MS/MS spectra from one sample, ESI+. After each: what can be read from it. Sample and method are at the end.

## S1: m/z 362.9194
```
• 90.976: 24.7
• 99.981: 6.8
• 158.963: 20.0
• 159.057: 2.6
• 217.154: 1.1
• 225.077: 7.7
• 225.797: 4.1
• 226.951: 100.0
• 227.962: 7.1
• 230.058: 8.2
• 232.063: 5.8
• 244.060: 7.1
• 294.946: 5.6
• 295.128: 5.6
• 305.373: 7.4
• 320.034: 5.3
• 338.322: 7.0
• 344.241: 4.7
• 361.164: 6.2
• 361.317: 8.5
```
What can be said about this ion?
Reads as inorganic or metal-containing ion. Confidence 0.80. Retention 9.2 min.

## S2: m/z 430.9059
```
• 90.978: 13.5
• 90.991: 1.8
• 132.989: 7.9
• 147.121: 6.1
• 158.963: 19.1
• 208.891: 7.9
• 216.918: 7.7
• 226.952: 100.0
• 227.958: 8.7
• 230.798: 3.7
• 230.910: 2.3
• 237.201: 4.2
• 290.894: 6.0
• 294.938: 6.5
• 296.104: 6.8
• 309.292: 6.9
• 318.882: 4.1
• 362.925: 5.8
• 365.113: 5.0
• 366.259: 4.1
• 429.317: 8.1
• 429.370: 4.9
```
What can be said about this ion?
Reads as inorganic or metal-containing ion. Confidence 0.80. Retention 9.3 min.

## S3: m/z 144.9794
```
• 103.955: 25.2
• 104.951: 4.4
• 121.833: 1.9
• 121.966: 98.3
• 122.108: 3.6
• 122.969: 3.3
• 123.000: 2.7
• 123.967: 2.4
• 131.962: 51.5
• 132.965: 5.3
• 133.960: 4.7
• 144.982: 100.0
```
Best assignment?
Reads as inorganic or metal-containing ion. Confidence 0.80. Retention 8.2 min.

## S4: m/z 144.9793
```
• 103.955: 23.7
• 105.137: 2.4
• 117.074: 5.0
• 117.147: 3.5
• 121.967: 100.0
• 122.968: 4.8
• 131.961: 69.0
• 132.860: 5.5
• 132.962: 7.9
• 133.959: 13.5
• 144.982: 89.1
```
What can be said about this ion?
Reads as inorganic or metal-containing ion. Confidence 0.80. Retention 8.2 min.

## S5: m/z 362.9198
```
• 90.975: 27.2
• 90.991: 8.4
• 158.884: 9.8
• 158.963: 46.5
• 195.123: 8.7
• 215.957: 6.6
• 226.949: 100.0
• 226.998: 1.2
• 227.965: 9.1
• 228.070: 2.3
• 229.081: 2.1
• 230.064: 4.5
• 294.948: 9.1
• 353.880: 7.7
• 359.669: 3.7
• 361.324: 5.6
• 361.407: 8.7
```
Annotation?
Reads as inorganic or metal-containing ion. Confidence 0.80. Retention 9.0 min.

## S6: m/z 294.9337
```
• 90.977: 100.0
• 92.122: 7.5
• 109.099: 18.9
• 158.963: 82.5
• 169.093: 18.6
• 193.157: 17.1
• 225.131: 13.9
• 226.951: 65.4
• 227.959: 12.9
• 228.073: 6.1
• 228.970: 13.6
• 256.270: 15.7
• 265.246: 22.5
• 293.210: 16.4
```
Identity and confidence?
Reads as inorganic or metal-containing ion. A better scan would help confirm this. Confidence 0.78. Retention 9.4 min.

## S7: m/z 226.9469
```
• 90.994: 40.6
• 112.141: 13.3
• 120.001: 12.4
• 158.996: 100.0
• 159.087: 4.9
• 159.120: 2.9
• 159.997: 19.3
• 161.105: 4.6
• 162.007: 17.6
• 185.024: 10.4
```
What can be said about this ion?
Reads as inorganic or metal-containing ion. A better scan would help confirm this. Confidence 0.72. Retention 8.6 min.

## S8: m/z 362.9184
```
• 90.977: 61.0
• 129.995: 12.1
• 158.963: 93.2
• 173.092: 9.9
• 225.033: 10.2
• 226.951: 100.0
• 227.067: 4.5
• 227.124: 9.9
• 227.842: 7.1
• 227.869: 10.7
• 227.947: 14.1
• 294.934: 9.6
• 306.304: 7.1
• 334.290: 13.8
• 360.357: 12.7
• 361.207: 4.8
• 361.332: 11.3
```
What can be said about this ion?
Reads as inorganic or metal-containing ion. Confidence 0.80. Retention 9.1 min.

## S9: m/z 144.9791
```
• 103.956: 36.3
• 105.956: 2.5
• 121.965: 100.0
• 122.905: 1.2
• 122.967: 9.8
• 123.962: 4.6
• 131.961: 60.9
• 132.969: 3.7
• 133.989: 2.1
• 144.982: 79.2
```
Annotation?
Reads as inorganic or metal-containing ion. Confidence 0.80. Retention 8.8 min.

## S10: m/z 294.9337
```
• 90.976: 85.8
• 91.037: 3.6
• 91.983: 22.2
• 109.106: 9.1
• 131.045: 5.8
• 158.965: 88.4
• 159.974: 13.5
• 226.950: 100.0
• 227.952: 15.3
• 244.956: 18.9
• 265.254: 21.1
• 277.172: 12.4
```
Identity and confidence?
Reads as inorganic or metal-containing ion. Confidence 0.80. Retention 9.2 min.

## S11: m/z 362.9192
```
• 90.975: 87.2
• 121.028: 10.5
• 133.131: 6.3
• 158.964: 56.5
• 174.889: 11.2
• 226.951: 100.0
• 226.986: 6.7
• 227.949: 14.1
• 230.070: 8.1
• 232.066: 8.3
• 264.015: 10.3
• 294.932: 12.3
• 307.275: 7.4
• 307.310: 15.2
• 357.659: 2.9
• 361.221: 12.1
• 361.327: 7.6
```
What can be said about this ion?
Reads as inorganic or metal-containing ion. Confidence 0.80. Retention 9.1 min.

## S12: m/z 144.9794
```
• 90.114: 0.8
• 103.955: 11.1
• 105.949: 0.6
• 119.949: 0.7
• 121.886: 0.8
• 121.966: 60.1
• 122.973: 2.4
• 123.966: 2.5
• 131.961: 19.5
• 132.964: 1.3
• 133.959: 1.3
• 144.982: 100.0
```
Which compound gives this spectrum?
Reads as inorganic or metal-containing ion. Confidence 0.80. Retention 9.3 min.

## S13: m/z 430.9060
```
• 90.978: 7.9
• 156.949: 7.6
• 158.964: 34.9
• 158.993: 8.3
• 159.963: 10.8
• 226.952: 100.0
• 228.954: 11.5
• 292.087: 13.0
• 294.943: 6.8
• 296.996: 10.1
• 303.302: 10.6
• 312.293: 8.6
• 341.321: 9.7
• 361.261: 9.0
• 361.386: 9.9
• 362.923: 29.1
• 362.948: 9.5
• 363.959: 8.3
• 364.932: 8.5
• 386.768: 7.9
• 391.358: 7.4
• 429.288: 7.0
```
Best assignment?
Reads as inorganic or metal-containing ion. A better scan would help confirm this. Confidence 0.68. Retention 9.3 min.

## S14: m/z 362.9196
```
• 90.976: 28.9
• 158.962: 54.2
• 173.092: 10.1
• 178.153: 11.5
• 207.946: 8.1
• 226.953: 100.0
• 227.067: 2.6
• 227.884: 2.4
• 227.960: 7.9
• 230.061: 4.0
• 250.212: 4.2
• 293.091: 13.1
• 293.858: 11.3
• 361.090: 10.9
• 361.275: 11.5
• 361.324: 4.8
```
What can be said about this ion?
Reads as inorganic or metal-containing ion. Confidence 0.80. Retention 9.0 min.

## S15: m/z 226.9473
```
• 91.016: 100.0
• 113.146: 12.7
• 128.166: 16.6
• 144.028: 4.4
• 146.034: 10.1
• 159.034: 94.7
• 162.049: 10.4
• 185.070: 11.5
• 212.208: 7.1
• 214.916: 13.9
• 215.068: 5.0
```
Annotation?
Reads as inorganic or metal-containing ion. A better scan would help confirm this. Confidence 0.76. Retention 8.6 min.

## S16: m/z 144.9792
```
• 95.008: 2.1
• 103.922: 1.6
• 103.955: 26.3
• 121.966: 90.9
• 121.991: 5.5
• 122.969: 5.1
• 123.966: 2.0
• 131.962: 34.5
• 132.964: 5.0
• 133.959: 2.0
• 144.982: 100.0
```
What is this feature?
Reads as inorganic or metal-containing ion. Confidence 0.80. Retention 8.7 min.

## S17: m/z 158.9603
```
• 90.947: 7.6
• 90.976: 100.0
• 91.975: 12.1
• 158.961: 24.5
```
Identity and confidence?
Reads as inorganic or metal-containing ion. A better scan would help confirm this. Confidence 0.68. Retention 9.3 min.

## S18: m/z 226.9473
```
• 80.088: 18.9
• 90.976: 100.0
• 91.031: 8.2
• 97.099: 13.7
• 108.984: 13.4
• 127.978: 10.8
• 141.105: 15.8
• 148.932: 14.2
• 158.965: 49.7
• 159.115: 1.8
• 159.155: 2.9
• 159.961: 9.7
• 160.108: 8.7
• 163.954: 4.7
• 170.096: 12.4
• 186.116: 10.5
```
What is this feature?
Reads as inorganic or metal-containing ion. A better scan would help confirm this. Confidence 0.76. Retention 9.4 min.

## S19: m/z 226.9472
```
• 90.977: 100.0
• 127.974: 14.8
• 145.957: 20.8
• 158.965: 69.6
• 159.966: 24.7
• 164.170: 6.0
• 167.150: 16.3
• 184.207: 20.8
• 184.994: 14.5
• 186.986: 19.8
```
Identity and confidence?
Reads as inorganic or metal-containing ion. A better scan would help confirm this. Confidence 0.73. Retention 8.5 min.

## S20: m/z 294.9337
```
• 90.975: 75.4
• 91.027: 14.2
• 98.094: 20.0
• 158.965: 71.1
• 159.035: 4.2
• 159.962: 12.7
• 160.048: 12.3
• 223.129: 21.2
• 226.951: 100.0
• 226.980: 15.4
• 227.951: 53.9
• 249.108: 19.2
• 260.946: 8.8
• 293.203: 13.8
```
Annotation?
Reads as inorganic or metal-containing ion. Confidence 0.80. Retention 9.2 min.

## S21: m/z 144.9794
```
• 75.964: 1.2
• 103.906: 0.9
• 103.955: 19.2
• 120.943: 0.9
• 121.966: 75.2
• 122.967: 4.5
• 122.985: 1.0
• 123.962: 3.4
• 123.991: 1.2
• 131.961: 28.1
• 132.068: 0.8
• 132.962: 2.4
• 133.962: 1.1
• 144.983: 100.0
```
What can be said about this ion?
Reads as inorganic or metal-containing ion. Confidence 0.80. Retention 9.4 min.

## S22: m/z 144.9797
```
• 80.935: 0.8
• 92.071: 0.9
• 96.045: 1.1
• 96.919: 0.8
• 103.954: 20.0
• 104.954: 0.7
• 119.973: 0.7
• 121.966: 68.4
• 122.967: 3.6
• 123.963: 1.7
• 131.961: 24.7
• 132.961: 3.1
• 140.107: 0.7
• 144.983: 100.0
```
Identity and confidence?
Reads as inorganic or metal-containing ion. Confidence 0.80. Retention 9.3 min.

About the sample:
Organism or sample type: Homo sapiens
Mass spectrometer: maXis
Method: maXis Impact, ESI positive
Extract: ethanol-water (1:1)
Time: 4 months after first collection (Time2)
Material: hand skin swab
Title: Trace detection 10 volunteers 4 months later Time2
